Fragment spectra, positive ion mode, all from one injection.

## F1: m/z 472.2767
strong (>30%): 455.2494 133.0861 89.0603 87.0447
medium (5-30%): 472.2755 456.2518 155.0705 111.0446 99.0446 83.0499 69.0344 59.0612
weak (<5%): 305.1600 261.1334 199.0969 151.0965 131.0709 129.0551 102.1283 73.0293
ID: Likely formula C20H38O11 ([M+NH4]+, ion C20H42NO11+). Confidence 0.89. Retention 98 s.
Annotated peaks: m/z 69.0344 C4H5O+; m/z 73.0293 C3H5O2+; m/z 83.0499 C5H7O+; m/z 87.0447 C4H7O2+; m/z 89.0603 C4H9O2+; m/z 99.0446 C5H7O2+; m/z 111.0446 C6H7O2+; m/z 131.0709 C6H11O3+; m/z 133.0861 C6H13O3+; m/z 151.0965 C6H15O4+; m/z 155.0705 C8H11O3+; m/z 199.0969 C10H15O4+; m/z 455.2494 C20H39O11+ loss of NH3; m/z 472.2755 precursor
Structure candidates for C20H38O11 [M+NH4]+, most likely first: OCCOCCOCCOCCOC=COC=COCCOCCOCCOCCO (in silico) 6%; OCCOCCOCCOCCOC1COC2C(OCCOCCOCCO)COC12 (in silico) 4%; not listed 90%

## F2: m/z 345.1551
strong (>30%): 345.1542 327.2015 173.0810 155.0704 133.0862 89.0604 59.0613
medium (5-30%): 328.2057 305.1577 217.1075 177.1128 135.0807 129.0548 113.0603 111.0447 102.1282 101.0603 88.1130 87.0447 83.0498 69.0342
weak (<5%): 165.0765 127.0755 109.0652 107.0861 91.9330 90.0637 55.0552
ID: Tentative composition C16H25O8+. The call may need more than this one scan. Confidence 0.61. Retention 103 s.
Annotated peaks: m/z 55.0552 C4H7+; m/z 69.0342 C4H5O+; m/z 83.0498 C5H7O+; m/z 87.0447 C4H7O2+; m/z 89.0604 C4H9O2+; m/z 101.0603 C5H9O2+; m/z 107.0861 C8H11+; m/z 111.0447 C6H7O2+; m/z 113.0603 C6H9O2+; m/z 127.0755 C7H11O2+; m/z 129.0548 C6H9O3+; m/z 133.0862 C6H13O3+; m/z 135.0807 C9H11O+; m/z 155.0704 C8H11O3+; m/z 165.0765 C6H13O5+; m/z 173.0810 C8H13O4+; m/z 177.1128 C8H17O4+; m/z 217.1075 C10H17O5+; m/z 345.1542 precursor

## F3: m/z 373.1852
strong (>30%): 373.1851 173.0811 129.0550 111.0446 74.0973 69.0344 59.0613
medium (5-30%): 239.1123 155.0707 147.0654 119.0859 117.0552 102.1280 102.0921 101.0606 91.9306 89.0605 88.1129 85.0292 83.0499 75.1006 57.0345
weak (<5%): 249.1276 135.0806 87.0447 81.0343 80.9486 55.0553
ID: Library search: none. No formula scored well. Small ions: 119.0859 C9H11+, 117.0552 C5H9O3+, 102.1280 C6H16N+, 89.0605 C4H9O2+, 88.1129 C5H14N+, 85.0292 C4H5O2+, 74.0973 C4H12N+, 59.0613 C2H7N2+, 57.0345 C3H5O+. Retention 103 s.

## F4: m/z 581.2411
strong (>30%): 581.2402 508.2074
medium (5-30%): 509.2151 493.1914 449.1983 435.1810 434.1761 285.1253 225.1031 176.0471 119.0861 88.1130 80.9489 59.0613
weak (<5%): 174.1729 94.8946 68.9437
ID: Likely formula C33H32N4O6 ([M+H]+, ion C33H33N4O6+). Confidence 0.75. Retention 119 s.
Annotated peaks: m/z 59.0613 C2H7N2+; m/z 88.1130 C5H14N+; m/z 119.0861 C9H11+; m/z 176.0471 C8H6N3O2+; m/z 225.1031 C14H13N2O+; m/z 285.1253 C16H17N2O3+; m/z 493.1914 C29H25N4O4+ loss of C4H8O2; m/z 581.2402 precursor

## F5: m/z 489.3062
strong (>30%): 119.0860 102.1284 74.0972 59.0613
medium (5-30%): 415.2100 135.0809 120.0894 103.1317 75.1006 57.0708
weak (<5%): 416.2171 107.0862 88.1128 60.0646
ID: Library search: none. No formula scored well. Small ions: 119.0860 C9H11+, 102.1284 C6H16N+, 74.0972 C4H12N+, 59.0613 C2H7N2+, 57.0708 C4H9+. Retention 138 s.

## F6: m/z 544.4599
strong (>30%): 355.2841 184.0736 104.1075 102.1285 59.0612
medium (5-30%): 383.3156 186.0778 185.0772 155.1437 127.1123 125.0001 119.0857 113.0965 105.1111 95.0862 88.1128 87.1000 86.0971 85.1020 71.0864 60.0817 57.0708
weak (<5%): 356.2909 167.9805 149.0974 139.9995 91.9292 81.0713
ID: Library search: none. No formula scored well. Small ions: 104.1075 C5H14NO+, 102.1285 C6H16N+, 95.0862 C7H11+, 88.1128 C5H14N+, 86.0971 C5H12N+, 85.1020 C6H13+, 71.0864 C5H11+, 60.0817 C3H10N+, 59.0612 C2H7N2+, 57.0708 C4H9+. Possible markers: 104.1075 (choline). Retention 162 s.

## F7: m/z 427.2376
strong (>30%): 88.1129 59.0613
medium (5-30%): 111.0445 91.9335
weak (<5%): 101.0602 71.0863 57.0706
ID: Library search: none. Tentative formulas, best first: C20H35N4O4S+ (84% of fragment height). Small ions: 88.1129 C5H14N+, 59.0613 C2H7N2+. Retention 165 s.

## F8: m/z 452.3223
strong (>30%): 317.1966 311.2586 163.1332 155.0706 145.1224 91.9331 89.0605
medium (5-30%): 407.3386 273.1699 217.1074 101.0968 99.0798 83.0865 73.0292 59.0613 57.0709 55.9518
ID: [M+NH4]+ of C22H42O8; probably Bis[2-(2-butoxyethoxy)ethyl] hexandioate, CCCCOCCOCCOC(=O)CCCCC(=O)OCCOCCOCCCC or a near isomer. Confidence 0.89. Retention 194 s.
Annotated peaks: m/z 57.0709 C4H9+; m/z 73.0292 C3H5O2+; m/z 83.0865 C6H11+; m/z 89.0605 C4H9O2+; m/z 99.0798 C6H11O+; m/z 101.0968 C6H13O+; m/z 145.1224 C8H17O2+; m/z 155.0706 C8H11O3+; m/z 163.1332 C8H19O3+; m/z 217.1074 C10H17O5+; m/z 311.2586 C19H35O3+
Structure candidates for C22H42O8 [M+NH4]+, most likely first: Bis[2-(2-butoxyethoxy)ethyl] hexandioate, CCCCOCCOCCOC(=O)CCCCC(=O)OCCOCCOCCCC 35%; bis[2-[2-(2-methylpropoxy)ethoxy]ethyl] hexanedioate, CC(C)COCCOCCOC(=O)CCCCC(=O)OCCOCCOCC(C)C 4%; bis[2-(2-butoxyethoxy)ethyl] 2-propylpropanedioate, CCCCOCCOCCOC(=O)C(CCC)C(=O)OCCOCCOCCCC 4%; not listed 57%

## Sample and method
Organism: Homo sapiens
Mass spectrometer: Q-Exactive
Preparation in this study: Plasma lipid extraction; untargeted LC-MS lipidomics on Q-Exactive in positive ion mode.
Material: plasma
Clinical group: early-stage lung cancer
Method: positive mode LC-MS, Q-Exactive
Title: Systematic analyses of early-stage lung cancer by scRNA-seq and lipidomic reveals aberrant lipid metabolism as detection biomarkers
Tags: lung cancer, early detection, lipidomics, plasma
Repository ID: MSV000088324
